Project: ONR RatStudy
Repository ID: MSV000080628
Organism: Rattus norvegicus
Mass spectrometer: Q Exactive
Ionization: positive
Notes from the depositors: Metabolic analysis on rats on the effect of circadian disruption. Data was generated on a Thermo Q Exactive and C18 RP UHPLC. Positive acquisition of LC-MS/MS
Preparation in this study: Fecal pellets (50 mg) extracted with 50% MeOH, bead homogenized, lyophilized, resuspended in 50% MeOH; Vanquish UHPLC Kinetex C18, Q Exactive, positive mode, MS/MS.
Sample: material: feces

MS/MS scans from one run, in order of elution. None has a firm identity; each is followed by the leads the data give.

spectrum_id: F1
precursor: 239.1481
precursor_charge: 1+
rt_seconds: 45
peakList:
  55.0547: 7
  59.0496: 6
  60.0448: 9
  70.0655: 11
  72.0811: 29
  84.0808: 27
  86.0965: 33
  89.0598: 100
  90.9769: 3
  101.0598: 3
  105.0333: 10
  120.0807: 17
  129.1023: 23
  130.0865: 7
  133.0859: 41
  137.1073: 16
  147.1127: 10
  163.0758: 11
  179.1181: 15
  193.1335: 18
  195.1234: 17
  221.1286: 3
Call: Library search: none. Formula: undetermined. By mass alone: 147.1127 C6H15N2O2+, 89.0598 C4H9O2+, 86.0965 C5H12N+, 84.0808 C5H10N+, 72.0811 C4H10N+, 70.0655 C4H8N+, 60.0448 C2H6NO+, 59.0496 C3H7O+, 55.0547 C4H7+. Possible markers: 89.0598 (polyethylene glycol unit), 86.0965 (leucine or isoleucine immonium), 84.0808 (lysine or pipecolate immonium).

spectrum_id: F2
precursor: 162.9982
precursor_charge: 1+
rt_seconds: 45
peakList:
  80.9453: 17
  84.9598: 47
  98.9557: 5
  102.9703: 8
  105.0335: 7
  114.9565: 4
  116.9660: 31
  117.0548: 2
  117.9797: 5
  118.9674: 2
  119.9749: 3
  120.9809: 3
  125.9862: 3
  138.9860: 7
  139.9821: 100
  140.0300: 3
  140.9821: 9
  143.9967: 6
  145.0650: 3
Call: Likely inorganic or metal-containing ion. A better scan would help confirm this.

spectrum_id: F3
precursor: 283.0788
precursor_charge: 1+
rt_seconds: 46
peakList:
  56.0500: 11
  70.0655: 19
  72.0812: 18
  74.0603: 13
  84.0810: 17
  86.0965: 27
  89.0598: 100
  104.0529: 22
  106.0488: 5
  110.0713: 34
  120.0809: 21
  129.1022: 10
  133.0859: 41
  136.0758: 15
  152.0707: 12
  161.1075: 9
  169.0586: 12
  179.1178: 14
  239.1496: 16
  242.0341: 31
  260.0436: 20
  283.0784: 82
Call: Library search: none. Formula: undetermined. By mass alone: 120.0809 C8H10N+, 89.0598 C4H9O2+, 74.0603 C3H8NO+, 72.0812 C4H10N+, 70.0655 C4H8N+, 56.0500 C3H6N+. Possible markers: 120.0809 (phenylalanine immonium), 89.0598 (polyethylene glycol unit), 70.0655 (proline immonium).

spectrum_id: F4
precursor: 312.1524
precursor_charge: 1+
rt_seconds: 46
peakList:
  56.0499: 7  # C3H6N+
  60.0449: 28  # C2H6NO+
  70.0655: 35  # C4H8N+
  72.0811: 100  # C4H10N+
  73.0287: 6  # C3H5O2+
  84.0447: 6  # C4H6NO+
  84.0809: 38  # C5H10N+
  86.0965: 43  # C5H12N+
  89.0599: 9  # C4H9O2+
  110.0714: 27  # C5H8N3+
  113.0710: 33  # C5H9N2O+
  120.0808: 23  # C8H10N+
  129.1023: 44  # C6H13N2O+
  130.0862: 8  # C6H12NO2+
  136.0759: 19  # C8H10NO+
  147.1127: 7  # C6H15N2O2+
  172.0967: 95  # C8H14NO3+
  199.0692: 25  # C6H12N2NaO4+
  200.0918: 17  # C9H14NO4+
  264.0692: 6
  288.9260: 15
  312.1525: 80  # precursor
Call: C12H23N3NaO5+; most likely C12H23N3O5 as [M+Na]+. No structure assigned. This ion alone may not settle the call.

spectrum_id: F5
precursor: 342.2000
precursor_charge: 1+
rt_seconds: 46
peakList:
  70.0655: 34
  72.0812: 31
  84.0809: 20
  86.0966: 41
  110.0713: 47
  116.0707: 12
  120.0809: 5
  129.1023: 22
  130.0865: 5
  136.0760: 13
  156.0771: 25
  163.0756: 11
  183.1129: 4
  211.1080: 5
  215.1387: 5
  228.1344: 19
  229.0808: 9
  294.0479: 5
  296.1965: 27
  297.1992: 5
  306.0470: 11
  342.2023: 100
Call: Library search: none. Tentative formulas, best first: C16H28N3O5+, score 0.26. By mass alone: 120.0809 C8H10N+, 116.0707 C5H10NO2+, 86.0966 C5H12N+, 84.0809 C5H10N+, 72.0812 C4H10N+, 70.0655 C4H8N+. Possible markers: 86.0966 (leucine or isoleucine immonium), 84.0809 (lysine or pipecolate immonium), 70.0655 (proline immonium).

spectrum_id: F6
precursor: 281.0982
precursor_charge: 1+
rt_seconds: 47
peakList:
  56.0500: 40  # C3H6N+
  61.0111: 9  # C2H5S+
  70.0654: 8  # C4H8N+
  72.0811: 30  # C4H10N+
  74.0603: 6  # C3H8NO+
  84.0446: 3
  84.0809: 21  # C5H10N+
  86.0966: 26  # C5H12N+
  104.0529: 100  # C4H10NS+
  105.0567: 4
  120.0808: 13  # C8H10N+
  129.1025: 15  # C6H13N2O+
  130.0863: 7  # C6H12NO2+
  136.0757: 12  # C8H10NO+
  147.1129: 9  # C6H15N2O2+
  150.0582: 19  # C5H12NO2S+
  161.1072: 6  # C10H13N2+
  169.0589: 12
  179.1178: 10  # C10H15N2O+
  233.0954: 6  # C9H17N2O3S+ (CH4S lost)
  238.1658: 7
  281.0954: 10
Call: Likely H-met-met-oh, CSCCC(N)C(=O)NC(CCSC)C(=O)O or a close isomer (C10H20N2O3S2, [M+H]+). Class: Carboxylic acids and derivatives.
Possible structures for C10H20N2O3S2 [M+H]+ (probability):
  H-met-met-oh, CSCCC(N)C(=O)NC(CCSC)C(=O)O 0.74
  other 0.26

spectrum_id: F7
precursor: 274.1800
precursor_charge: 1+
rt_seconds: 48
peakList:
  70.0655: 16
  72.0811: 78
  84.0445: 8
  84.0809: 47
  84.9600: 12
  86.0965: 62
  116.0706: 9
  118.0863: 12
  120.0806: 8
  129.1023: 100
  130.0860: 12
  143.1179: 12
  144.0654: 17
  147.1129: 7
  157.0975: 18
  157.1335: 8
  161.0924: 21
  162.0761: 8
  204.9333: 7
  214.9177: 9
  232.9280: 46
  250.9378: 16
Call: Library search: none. Formula: undetermined. By mass alone: 120.0806 C8H10N+, 118.0863 C5H12NO2+, 116.0706 C5H10NO2+, 86.0965 C5H12N+, 84.0809 C5H10N+, 84.0445 C4H6NO+, 72.0811 C4H10N+, 70.0655 C4H8N+. Possible markers: 86.0965 (leucine or isoleucine immonium), 84.0809 (lysine or pipecolate immonium), 70.0655 (proline immonium).

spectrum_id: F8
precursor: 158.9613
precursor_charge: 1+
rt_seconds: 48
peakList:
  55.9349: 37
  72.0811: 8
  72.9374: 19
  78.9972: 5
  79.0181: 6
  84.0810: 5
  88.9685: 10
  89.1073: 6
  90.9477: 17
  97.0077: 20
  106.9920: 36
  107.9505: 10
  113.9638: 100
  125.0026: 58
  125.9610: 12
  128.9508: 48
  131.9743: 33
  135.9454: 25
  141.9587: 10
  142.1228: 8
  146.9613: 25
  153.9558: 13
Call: Likely inorganic or metal-containing ion.

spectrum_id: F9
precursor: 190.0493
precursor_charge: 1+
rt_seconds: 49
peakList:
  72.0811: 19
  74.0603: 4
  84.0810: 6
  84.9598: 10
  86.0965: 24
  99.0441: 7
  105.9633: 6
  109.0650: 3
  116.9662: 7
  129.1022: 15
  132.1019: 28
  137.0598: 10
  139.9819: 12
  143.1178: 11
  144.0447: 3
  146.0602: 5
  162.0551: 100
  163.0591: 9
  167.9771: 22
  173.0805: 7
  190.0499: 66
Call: Tentatively Kynurenic acid, O=C(O)c1cc(=O)c2ccccc2[nH]1 or a related isomer (C10H7NO3, [M+H]+).

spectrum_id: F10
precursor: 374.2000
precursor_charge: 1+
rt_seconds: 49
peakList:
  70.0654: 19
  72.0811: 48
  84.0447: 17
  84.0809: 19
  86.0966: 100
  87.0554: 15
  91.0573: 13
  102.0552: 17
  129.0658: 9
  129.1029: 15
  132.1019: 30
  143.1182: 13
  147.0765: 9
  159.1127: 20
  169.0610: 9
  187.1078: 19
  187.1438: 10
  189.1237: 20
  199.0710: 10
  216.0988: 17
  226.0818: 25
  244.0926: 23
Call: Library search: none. Formula: undetermined. By mass alone: 129.1029 C6H13N2O+, 129.0658 C5H9N2O2+, 102.0552 C4H8NO2+, 87.0554 C3H7N2O+, 86.0966 C5H12N+, 84.0809 C5H10N+, 84.0447 C4H6NO+, 72.0811 C4H10N+, 70.0654 C4H8N+. Possible markers: 86.0966 (leucine or isoleucine immonium), 84.0809 (lysine or pipecolate immonium), 84.0447 (glutamate or glutamine fragment).

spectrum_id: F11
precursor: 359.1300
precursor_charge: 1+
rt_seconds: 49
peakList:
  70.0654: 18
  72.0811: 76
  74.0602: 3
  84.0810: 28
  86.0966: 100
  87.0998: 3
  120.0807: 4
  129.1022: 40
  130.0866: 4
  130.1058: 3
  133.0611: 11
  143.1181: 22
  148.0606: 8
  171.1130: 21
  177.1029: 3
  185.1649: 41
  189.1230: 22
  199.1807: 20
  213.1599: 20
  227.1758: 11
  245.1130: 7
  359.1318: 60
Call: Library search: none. Tentative formulas, best first: C12H27N2O6S2+, score 0.08. By mass alone: 86.0966 C5H12N+, 84.0810 C5H10N+, 72.0811 C4H10N+, 70.0654 C4H8N+. Possible markers: 86.0966 (leucine or isoleucine immonium), 84.0810 (lysine or pipecolate immonium), 70.0654 (proline immonium).

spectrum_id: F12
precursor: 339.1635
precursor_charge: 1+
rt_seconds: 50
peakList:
  60.0448: 6  # C2H6NO+
  70.0655: 34  # C4H8N+
  71.9199: 5
  72.0811: 56  # C4H10N+
  74.0603: 7  # C3H8NO+
  84.0443: 14  # C4H6NO+
  84.0810: 49  # C5H10N+
  86.0966: 64  # C5H12N+
  102.0553: 8  # C4H8NO2+
  104.0531: 10
  110.0713: 11  # C5H8N3+
  114.1026: 7  # C5H12N3+
  116.0709: 7  # C5H10NO2+
  120.0807: 28  # C8H10N+
  129.1022: 41  # C6H13N2O+
  136.0751: 7  # C8H10NO+
  147.1138: 12
  155.0419: 6
  177.1029: 11  # C10H13N2O+
  183.7865: 6
  226.0802: 67  # C7H13N3NaO4+
  339.1641: 100  # precursor
Call: Ion formula probably C13H24N4NaO5+.

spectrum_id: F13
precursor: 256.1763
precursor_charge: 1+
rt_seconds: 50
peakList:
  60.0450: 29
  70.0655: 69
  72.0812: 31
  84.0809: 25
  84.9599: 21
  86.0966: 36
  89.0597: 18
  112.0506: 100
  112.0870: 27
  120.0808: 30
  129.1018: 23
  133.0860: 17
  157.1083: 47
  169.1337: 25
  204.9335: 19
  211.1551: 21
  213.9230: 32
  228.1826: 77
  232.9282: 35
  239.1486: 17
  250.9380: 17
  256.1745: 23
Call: Ion formula probably C10H26NO6+. A better scan would help confirm this.

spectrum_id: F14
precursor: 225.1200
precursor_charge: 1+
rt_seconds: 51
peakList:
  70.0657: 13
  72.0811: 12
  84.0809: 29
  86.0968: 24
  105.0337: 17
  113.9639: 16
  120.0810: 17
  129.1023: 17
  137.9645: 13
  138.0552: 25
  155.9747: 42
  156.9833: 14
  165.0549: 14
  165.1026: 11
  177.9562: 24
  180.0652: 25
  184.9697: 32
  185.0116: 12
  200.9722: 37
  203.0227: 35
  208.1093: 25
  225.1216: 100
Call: Ion formula probably C9H18N2NaO3+. This ion alone may not settle the call.

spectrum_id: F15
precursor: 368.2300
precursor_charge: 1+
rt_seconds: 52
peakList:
  60.0449: 9  # C2H6NO+
  70.0655: 9  # C4H8N+
  72.0811: 18  # C4H10N+
  84.0809: 10  # C5H10N+
  86.0964: 12  # C5H12N+
  110.0714: 100  # C5H8N3+
  111.0746: 8
  120.0809: 4  # C8H10N+
  129.1021: 9  # C6H13N2O+
  138.0660: 10  # C6H8N3O+
  156.0760: 3
  164.1185: 26  # C9H14N3+
  166.0868: 5  # C9H12NO2+
  192.1139: 3
  209.1398: 73  # C10H17N4O+
  210.1432: 8
  232.9283: 3
  237.1345: 57  # C11H17N4O2+
  238.1377: 8
  256.0900: 8
  323.0461: 3
  368.2304: 22  # precursor
Call: C17H30N5O4+; most likely C17H29N5O4 as [M+H]+. No structure assigned.
Possible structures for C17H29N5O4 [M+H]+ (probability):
  CCC(C)C(NC(=O)C(NC(=O)C(N)Cc1cnc[nH]1)C(C)C)C(=O)O 0.17
  CC(C)CC(NC(=O)C(NC(=O)C(N)Cc1cnc[nH]1)C(C)C)C(=O)O 0.06
  other 0.77

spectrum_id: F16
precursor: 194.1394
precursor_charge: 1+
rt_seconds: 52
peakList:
  59.0496: 7
  65.0608: 5
  69.0702: 11  # C5H9+
  70.0655: 52  # C4H8N+
  72.0810: 16  # C4H10N+
  84.0809: 12  # C5H10N+
  86.0965: 47  # C5H12N+
  89.0598: 100
  95.0855: 5
  107.0703: 8
  112.0870: 15  # C5H10N3+ (C4H6N2 lost)
  132.1021: 8
  133.0859: 23
  135.0436: 15
  135.0919: 12  # C8H11N2+ (CH5N3 lost)
  138.0663: 6
  149.0595: 6
  157.1083: 9
  169.1335: 6
  170.9729: 9
  176.0707: 6
  178.1226: 21  # C9H14N4+•
Call: Ion formula C9H16N5+; adduct and structure open. A better scan would help confirm this.

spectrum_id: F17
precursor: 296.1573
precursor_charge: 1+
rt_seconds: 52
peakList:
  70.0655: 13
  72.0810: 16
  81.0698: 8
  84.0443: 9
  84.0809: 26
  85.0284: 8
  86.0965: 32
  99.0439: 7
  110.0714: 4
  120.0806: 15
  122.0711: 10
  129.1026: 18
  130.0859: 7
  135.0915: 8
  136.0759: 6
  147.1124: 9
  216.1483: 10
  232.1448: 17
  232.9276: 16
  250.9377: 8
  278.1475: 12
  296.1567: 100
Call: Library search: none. Formula: undetermined. Neutral losses: H2O to 278.1475. By mass alone: 147.1124 C6H15N2O2+, 86.0965 C5H12N+, 85.0284 C4H5O2+, 84.0809 C5H10N+, 84.0443 C4H6NO+, 81.0698 C6H9+, 72.0810 C4H10N+, 70.0655 C4H8N+. Possible markers: 86.0965 (leucine or isoleucine immonium), 84.0809 (lysine or pipecolate immonium), 84.0443 (glutamate or glutamine fragment).

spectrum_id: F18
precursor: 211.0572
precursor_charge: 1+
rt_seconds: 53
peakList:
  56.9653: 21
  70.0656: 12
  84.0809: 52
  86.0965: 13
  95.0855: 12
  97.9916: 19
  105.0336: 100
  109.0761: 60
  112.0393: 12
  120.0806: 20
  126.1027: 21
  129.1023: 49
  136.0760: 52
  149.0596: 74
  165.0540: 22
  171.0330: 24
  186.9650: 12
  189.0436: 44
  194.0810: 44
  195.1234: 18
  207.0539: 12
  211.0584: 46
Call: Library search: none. Formula: undetermined.

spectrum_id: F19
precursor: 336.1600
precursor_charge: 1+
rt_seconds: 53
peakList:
  60.0450: 6  # C2H6NO+
  70.0656: 11  # C4H8N+
  72.0811: 25  # C4H10N+
  74.0606: 4
  84.0811: 7  # C5H10N+
  86.0966: 15  # C5H12N+
  87.0555: 11  # C3H7N2O+
  99.0441: 5  # C5H7O2+
  104.0530: 6  # C4H10NS+
  114.0916: 6  # C6H12NO+
  120.0806: 10  # C8H10N+
  127.0500: 8  # C5H7N2O2+
  129.1023: 8  # C6H13N2O+
  150.0585: 16  # C5H12NO2S+
  155.0455: 4  # C6H7N2O3+
  159.1130: 100  # C7H15N2O2+
  160.1169: 7
  172.0717: 7  # C6H10N3O3+
  187.1079: 24  # C8H15N2O3+
  217.0977: 4  # C12H13N2O2+
  261.0544: 4
  274.1187: 4
Call: Tentatively Ser-Val-Met, CSCCC(NC(=O)C(NC(=O)C(N)CO)C(C)C)C(=O)O or a related isomer (C13H25N3O5S, [M+H]+). Class: Carboxylic acids and derivatives.
Possible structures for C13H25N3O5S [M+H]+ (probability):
  Ser-Val-Met, CSCCC(NC(=O)C(NC(=O)C(N)CO)C(C)C)C(=O)O 0.62
  other 0.38

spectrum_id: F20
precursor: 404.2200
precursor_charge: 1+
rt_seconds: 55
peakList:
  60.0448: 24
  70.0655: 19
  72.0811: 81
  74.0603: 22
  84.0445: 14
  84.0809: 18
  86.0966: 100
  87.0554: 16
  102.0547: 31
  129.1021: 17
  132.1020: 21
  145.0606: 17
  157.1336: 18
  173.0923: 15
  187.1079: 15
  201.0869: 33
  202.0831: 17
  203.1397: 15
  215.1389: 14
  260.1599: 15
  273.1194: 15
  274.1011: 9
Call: Ion formula probably C17H31N4O7+. What was isolated is the M+1 isotope of that ion.

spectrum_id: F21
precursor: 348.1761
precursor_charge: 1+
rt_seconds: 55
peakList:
  60.0449: 23  # C2H6NO+
  74.0603: 16  # C3H8NO+
  84.0444: 7  # C4H6NO+
  86.0966: 35  # C5H12N+
  87.0554: 8  # C3H7N2O+
  102.0550: 12  # C4H8NO2+
  126.0549: 36  # C6H8NO2+
  132.1020: 27  # C6H14NO2+
  144.0657: 13  # C6H10NO3+
  153.0661: 7  # C7H9N2O2+
  154.0499: 37  # C7H8NO3+
  171.0765: 32  # C7H11N2O3+
  189.0871: 100  # C7H13N2O4+
  189.1233: 6  # C8H17N2O3+
  190.0912: 8
  197.1288: 7  # C10H17N2O2+
  198.0875: 10  # C8H12N3O3+
  203.1393: 9  # C9H19N2O3+
  216.0978: 13  # C8H14N3O4+
  217.0822: 79  # C8H13N2O5+
  218.0855: 9
  243.1341: 12  # C11H19N2O4+
Call: Tentatively Ser-Glu-Ile, CCC(C)C(NC(=O)C(CCC(=O)O)NC(=O)C(N)CO)C(=O)O or a related isomer (C14H25N3O7, [M+H]+). Class: Carboxylic acids and derivatives.
Possible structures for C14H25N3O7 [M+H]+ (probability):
  Ser-Glu-Leu, CC(C)CC(NC(=O)C(CCC(=O)O)NC(=O)C(N)CO)C(=O)O 0.24
  Ser-Glu-Ile, CCC(C)C(NC(=O)C(CCC(=O)O)NC(=O)C(N)CO)C(=O)O 0.07
  other 0.69

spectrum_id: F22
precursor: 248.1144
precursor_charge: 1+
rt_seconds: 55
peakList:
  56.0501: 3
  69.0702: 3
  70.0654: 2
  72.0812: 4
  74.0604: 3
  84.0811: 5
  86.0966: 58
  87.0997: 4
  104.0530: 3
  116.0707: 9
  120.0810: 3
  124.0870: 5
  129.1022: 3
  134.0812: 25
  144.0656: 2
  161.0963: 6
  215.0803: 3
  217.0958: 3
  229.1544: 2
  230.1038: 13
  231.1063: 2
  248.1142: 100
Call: C11H14N5O2+; most likely C11H13N5O2 as [M+H]+. No structure assigned.
